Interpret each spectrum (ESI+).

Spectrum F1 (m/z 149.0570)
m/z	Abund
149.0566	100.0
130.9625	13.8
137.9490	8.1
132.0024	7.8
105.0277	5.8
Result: Tentative composition C7H10NaO2+. This scan alone may not settle the call. Elutes at 0.2 min.

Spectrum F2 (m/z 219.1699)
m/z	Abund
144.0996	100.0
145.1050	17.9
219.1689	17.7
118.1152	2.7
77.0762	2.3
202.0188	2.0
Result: Ranked ion formulas (unconfirmed): C10H23N2O3+ 0.11. Elutes at 0.2 min.

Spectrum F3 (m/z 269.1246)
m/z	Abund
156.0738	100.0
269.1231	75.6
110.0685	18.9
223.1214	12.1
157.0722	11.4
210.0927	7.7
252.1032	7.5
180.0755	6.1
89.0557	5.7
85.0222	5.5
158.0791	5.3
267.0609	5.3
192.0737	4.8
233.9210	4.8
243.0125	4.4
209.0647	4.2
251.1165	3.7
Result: Tentative composition C11H17N4O4+. This scan alone may not settle the call. Elutes at 0.3 min.

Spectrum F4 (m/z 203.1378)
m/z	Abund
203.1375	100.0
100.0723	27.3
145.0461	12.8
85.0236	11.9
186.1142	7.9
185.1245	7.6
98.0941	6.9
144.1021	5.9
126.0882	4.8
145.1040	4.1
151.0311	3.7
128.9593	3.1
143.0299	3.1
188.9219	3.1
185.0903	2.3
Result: Likely formula C9H18N2O3 ([M+H]+, ion C9H19N2O3+). Elutes at 0.3 min.

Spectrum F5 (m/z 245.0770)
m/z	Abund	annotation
209.0545	100.0	C9H9N2O4+ loss of 2 H2O
155.0459	40.7	C6H7N2O3+ loss of C3H6O3
125.0310	35.3
169.0338	24.1
179.0437	22.4	C8H7N2O3+ loss of CH6O3
191.0433	20.6	C9H7N2O3+ loss of 3 H2O
211.0783	10.0
207.9737	9.5
206.9644	8.6
229.0802	8.3
199.0977	8.0
188.0839	7.7
114.0627	7.5
115.0452	7.2
166.0474	7.2	C8H8NO3+ loss of CH5NO3
127.0477	6.9
156.0325	6.9
164.0037	6.9
227.0642	6.9	C9H11N2O5+ loss of H2O
181.0580	6.6
226.1166	6.6
226.1663	6.6
120.0397	6.0
227.0977	5.7
122.0527	5.4
132.0612	5.4
170.9121	5.4
219.0110	5.4
Result: Tentatively Pseudouridine, O=c1[nH]cc(C2OC(CO)C(O)C2O)c(=O)[nH]1 (C9H12N2O6, [M+H]+). Elutes at 0.3 min.
Structure candidates for C9H12N2O6 [M+H]+, most likely first: Pseudouridine, O=c1[nH]cc(C2OC(CO)C(O)C2O)c(=O)[nH]1: 56%; 5-(3,4,5-trihydroxyoxan-2-yl)-1H-pyrimidine-2,4-dione, O=c1[nH]cc(C2OCC(O)C(O)C2O)c(=O)[nH]1: 16%; NC(=O)c1coc(C2OC(CO)C(O)C2O)n1: 4%; none of these: 24%

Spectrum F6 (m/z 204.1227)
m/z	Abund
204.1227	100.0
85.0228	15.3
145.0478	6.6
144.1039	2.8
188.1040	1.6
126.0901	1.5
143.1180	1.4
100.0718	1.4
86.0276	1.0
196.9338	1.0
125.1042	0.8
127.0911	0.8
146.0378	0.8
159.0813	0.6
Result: Ion formula C9H18NO4+; adduct and structure open. Elutes at 0.3 min.

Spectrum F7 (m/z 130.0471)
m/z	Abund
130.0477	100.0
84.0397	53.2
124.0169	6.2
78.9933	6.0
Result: Ion formula C3H9NNaO3+; adduct and structure open. This scan alone may not settle the call. Elutes at 0.3 min.

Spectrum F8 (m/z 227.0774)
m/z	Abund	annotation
185.0652	100.0	C6H9N4O3+ loss of C2H2O
227.0781	33.1	precursor
157.0695	29.8
181.0702	20.8	C7H9N4O2+ loss of CH2O2
209.0663	19.2	C8H9N4O3+ loss of H2O
186.0706	10.3
182.0755	8.2
158.0690	7.9
199.0773	6.6
167.0550	6.5	C6H7N4O2+ loss of C2H4O2
157.0414	6.0
163.9392	6.0
138.0645	4.9	C6H8N3O+ loss of C2H3NO3
204.9630	3.8
113.0560	3.4
186.0215	2.8
84.0765	2.7
224.0223	2.5
140.0485	2.4
220.9616	2.4
95.0779	2.3
125.0938	2.3
181.1001	2.3
Result: Likely formula C8H10N4O4 ([M+H]+, ion C8H11N4O4+). This scan alone may not settle the call. Elutes at 0.4 min.
Structure candidates for C8H10N4O4 [M+H]+, most likely first: 5-Acetylamino-6-formylamino-3-methyluracil, CC(=O)Nc1c(NC=O)[nH]c(=O)n(C)c1=O: 37%; CC(=O)Nc1c(NC=O)c(=O)[nH]c(=O)n1C (in silico): 3%; none of these: 60%

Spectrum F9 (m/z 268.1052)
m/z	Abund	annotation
136.0582	100.0
268.1049	83.8	precursor
137.0584	8.4
233.0180	7.8
88.0383	7.5	C3H6NO2+
136.0887	7.5
266.1103	6.7
238.0080	6.4
246.9314	6.1
250.8803	5.3
178.0495	4.7
Result: [M+H]+ of C10H13N5O4; a weak lead is Adenosine, Nc1ncnc2c1ncn2C1OC(CO)C(O)C1O or something close to it. This scan alone may not settle the call. Elutes at 0.4 min.
Structure candidates for C10H13N5O4 [M+H]+, most likely first: Adenosine, Nc1ncnc2c1ncn2C1OC(CO)C(O)C1O: 39%; none of these: 61%

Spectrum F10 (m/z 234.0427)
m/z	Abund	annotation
217.0156	100.0	C8H9O5S+ loss of NH3
137.0582	67.6	C8H9O2+ loss of H3NO3S
234.0442	64.3	precursor
218.0193	12.4
138.0609	6.0
219.0119	5.2
212.9316	4.6
124.9915	4.0
224.0278	3.5
137.0240	3.4
119.0445	3.2
158.9957	3.2
198.1087	3.2
179.0294	2.8
193.9260	2.7
229.9397	2.6
136.9290	2.3
211.9286	2.3
158.0690	2.2
187.0980	2.2
216.0864	2.2
216.9415	2.1
Result: Ion formula C8H12NO5S+; adduct and structure open. Likely class: Organic sulfuric acids and derivatives. This scan alone may not settle the call. Elutes at 0.4 min.

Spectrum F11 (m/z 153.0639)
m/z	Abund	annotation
153.0636	100.0	precursor
136.0382	13.3	C7H6NO2+ loss of NH3
137.0448	1.8
136.9285	1.5
139.0368	1.4
109.9544	1.3
134.9390	1.0
135.0515	1.0
Result: Tentatively N1-Methyl-4-pyridone-3-carboxamide, Cn1ccc(=O)c(C(N)=O)c1 (C7H8N2O2, [M+H]+). This scan alone may not settle the call. Elutes at 0.4 min.
Structure candidates for C7H8N2O2 [M+H]+, most likely first: N1-Methyl-4-pyridone-3-carboxamide, Cn1ccc(=O)c(C(N)=O)c1: 69%; none of these: 31%

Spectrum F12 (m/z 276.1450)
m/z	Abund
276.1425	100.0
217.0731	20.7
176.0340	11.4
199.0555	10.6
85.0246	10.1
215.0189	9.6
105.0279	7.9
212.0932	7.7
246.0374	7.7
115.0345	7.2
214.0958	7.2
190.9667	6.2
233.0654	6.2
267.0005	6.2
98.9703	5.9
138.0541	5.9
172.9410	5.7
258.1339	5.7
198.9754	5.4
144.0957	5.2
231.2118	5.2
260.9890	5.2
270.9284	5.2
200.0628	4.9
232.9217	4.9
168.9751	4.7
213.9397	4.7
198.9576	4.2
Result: Tentative composition C12H22NO6+. This scan alone may not settle the call. Elutes at 0.4 min.

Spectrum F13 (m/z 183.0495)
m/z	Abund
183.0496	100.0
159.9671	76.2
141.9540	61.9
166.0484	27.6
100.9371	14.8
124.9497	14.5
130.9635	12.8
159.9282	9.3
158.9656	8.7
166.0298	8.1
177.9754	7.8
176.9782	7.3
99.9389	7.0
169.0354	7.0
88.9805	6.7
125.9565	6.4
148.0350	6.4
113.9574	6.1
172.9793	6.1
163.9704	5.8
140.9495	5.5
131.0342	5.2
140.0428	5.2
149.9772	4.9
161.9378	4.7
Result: Tentative composition C6H7N4O3+. This scan alone may not settle the call. Some main peaks are unassigned, so the spectrum may be mixed. Elutes at 0.5 min.

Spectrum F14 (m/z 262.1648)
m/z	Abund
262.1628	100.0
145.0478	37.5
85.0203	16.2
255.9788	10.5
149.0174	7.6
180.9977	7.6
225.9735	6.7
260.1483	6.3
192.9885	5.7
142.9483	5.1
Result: Tentative composition C12H24NO5+. This scan alone may not settle the call. Elutes at 0.5 min.

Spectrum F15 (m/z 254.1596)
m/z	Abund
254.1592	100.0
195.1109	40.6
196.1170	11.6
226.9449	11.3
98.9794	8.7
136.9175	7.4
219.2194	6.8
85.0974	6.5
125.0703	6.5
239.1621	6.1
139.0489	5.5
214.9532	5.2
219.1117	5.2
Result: Ion formula C11H20N5O2+; adduct and structure open. This scan alone may not settle the call. Elutes at 0.5 min.

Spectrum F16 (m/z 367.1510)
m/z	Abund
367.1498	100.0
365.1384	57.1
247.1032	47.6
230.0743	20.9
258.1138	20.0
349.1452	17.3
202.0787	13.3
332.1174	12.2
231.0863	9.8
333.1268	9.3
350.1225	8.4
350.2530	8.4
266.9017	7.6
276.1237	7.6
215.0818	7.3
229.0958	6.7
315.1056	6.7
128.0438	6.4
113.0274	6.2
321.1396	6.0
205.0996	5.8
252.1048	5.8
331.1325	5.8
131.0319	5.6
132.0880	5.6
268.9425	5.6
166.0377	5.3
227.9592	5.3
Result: Ion formula C17H23N2O7+; adduct and structure open. This scan alone may not settle the call. Elutes at 0.6 min.

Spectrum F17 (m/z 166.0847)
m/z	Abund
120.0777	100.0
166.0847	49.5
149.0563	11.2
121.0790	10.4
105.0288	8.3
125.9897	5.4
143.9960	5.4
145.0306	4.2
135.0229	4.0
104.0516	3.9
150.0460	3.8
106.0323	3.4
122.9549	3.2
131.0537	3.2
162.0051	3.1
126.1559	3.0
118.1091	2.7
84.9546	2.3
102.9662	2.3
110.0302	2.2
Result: Tentative composition C9H12NO2+. This scan alone may not settle the call. Elutes at 0.6 min.

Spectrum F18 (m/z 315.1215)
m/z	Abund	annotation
149.0573	100.0	C9H9O2+ (*CCOC(=O)c1ccccc1)
150.0616	13.0
105.0315	12.1	C7H5O+ benzoyl
172.9554	5.8
142.9461	4.9
304.1749	4.9
291.1136	4.6
266.0493	4.4
169.9490	4.2
236.8602	4.2
313.3138	3.9
298.9458	3.5
270.9194	3.3
248.9111	3.2
269.9434	3.2
264.9876	3.0
Result: Likely Diethylene glycol dibenzoate, O=C(OCCOCCOC(=O)c1ccccc1)c1ccccc1 (C18H18O5, [M+H]+). This scan alone may not settle the call. Elutes at 0.7 min.
Structure candidates for C18H18O5 [M+H]+, most likely first: Diethylene glycol dibenzoate, O=C(OCCOCCOC(=O)c1ccccc1)c1ccccc1: 83%; none of these: 17%

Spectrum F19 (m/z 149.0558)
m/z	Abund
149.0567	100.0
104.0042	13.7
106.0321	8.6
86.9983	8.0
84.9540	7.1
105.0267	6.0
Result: Tentative composition C7H10NaO2+. This scan alone may not settle the call. Elutes at 0.7 min.

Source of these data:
Species: Homo sapiens
Mass spectrometer: maXis
Clinical group: healthy
Material: urine
Dataset: DrugMetabolism
